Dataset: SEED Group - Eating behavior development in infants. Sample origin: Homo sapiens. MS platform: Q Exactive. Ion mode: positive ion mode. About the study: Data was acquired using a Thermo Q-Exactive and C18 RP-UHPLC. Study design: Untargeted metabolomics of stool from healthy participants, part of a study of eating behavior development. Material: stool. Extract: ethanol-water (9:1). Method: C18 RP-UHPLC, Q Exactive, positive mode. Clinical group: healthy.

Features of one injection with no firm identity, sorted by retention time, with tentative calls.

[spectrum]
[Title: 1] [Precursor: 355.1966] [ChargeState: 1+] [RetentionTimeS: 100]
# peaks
57.9205 (4)
73.0286 (78) C3H5O2+
73.9347 (6)
84.9596 (10)
89.0597 (100) C4H9O2+
90.9765 (6)
104.8918 (5)
133.0862 (60)
177.1116 (6) C8H17O4+
244.0841 (5)
263.2762 (6)
290.8951 (13)
308.9055 (12)
313.8465 (13)
314.8771 (24)
316.8942 (6)
317.3713 (6)
317.8569 (7)
Annotation: C15H31O9+; most likely C15H30O9 as [M+H]+. No structure assigned. (p = 0.73).
Candidates for C15H30O9 [M+H]+, with the chance of each: O=C(O)CCOCCOCCOCCOCCOCCOCCO 0.27 | O=COCCOCCOCCOCCOCCOCCOCCO (in silico) 0.12 | other 0.61

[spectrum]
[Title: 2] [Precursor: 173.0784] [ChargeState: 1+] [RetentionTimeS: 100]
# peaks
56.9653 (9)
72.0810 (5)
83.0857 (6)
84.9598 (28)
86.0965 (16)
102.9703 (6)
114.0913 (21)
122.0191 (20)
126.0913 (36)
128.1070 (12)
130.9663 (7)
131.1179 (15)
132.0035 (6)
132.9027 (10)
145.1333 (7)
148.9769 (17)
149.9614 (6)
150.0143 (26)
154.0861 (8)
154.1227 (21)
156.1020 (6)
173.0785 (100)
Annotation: No confident match or formula.

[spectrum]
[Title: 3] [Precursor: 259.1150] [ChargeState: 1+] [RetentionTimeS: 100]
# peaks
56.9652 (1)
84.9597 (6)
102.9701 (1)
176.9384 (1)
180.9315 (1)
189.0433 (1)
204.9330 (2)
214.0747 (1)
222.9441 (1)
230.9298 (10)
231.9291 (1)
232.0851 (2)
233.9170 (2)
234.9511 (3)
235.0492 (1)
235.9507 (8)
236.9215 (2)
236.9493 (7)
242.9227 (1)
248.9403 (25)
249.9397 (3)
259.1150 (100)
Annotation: Likely inorganic or metal-containing ion. (p = 0.80)

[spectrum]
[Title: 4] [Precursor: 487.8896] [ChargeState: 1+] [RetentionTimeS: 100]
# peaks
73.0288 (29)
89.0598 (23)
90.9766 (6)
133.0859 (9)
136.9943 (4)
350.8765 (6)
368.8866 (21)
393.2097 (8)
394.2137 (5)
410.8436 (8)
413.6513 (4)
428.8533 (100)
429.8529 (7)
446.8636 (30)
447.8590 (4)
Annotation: Likely inorganic or metal-containing ion. (p = 0.80)

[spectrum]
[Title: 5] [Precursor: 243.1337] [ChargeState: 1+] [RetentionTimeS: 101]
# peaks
56.9653 (16)
57.0704 (11) C4H9+
69.0702 (11) C5H9+
72.0446 (14) C3H6NO+
84.0444 (49) C4H6NO+
84.9597 (54)
85.0648 (9) C5H9O+
86.0965 (100) C5H12N+
95.0855 (10) C7H11+
102.9702 (11)
129.0658 (25) C5H9N2O2+
132.1019 (22) C6H14NO2+
143.0941 (12)
143.1180 (9) C7H15N2O+
197.1282 (60) C10H17N2O2+ (loss of CH2O2)
198.1491 (11)
203.9346 (12)
212.9397 (13)
214.0748 (11)
225.1238 (9) C11H17N2O3+ (loss of H2O)
229.1099 (11)
232.0859 (11)
Annotation: C11H19N2O4+; most likely C11H18N2O4 as [M+H]+. No structure assigned. This scan alone may not settle the call. (p = 0.77).
Candidates for C11H18N2O4 [M+H]+, with the chance of each: 3-(5-butan-2-yl-3,6-dioxopiperazin-2-yl)propanoic acid, CCC(C)C1NC(=O)C(CCC(=O)O)NC1=O 0.07 | PyroglutamylIsoleucine, CCC(C)C(NC(=O)C1CCC(=O)N1)C(=O)O 0.05 | Pyroglutamylleucine, CC(C)CC(NC(=O)C1CCC(=O)N1)C(=O)O 0.05 | other 0.83

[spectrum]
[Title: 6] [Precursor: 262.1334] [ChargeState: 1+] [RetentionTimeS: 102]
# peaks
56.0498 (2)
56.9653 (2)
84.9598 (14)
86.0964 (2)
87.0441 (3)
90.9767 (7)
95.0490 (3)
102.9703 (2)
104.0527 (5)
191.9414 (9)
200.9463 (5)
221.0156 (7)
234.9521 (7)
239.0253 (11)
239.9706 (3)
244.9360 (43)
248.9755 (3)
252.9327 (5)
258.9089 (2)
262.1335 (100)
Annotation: Low-mass fragments fit 95.0490 C6H7O+, 87.0441 C4H7O2+, 86.0964 C5H12N+, 56.0498 C3H6N+.

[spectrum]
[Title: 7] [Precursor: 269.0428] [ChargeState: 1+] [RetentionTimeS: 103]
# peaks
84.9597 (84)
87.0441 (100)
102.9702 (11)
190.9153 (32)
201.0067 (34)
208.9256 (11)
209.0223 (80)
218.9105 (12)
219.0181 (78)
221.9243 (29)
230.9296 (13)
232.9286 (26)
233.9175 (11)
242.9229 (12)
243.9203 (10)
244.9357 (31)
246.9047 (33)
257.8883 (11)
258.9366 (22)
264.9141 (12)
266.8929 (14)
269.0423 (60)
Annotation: Neutral losses: C2H4O2 to 209.0223. Low-mass fragments fit 87.0441 C4H7O2+.

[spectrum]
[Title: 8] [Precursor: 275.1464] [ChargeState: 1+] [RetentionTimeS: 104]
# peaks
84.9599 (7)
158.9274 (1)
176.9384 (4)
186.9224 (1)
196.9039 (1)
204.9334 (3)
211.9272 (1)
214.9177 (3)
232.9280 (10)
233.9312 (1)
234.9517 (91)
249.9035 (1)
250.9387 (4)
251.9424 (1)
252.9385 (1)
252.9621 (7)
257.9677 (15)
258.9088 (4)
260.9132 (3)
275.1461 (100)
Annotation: Likely inorganic or metal-containing ion. (p = 0.80)
